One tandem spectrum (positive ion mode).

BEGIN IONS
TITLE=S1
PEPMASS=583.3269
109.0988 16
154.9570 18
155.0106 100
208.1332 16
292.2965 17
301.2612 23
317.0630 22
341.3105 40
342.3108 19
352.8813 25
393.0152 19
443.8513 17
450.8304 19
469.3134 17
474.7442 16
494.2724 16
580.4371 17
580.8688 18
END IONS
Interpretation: Best ion formula, uncertain: C27H52O11P+. This ion alone may not settle the call. Some main peaks are unassigned, so the spectrum may be mixed. Observed at 6.7 min.

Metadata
Organism or sample type: Homo sapiens
Instrument: maXis
Preparation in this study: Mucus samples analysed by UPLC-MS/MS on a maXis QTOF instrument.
Material: sinus mucus
Data set: CF sinusitis samples
Tags: cystic fibrosis, sinusitis, sputum
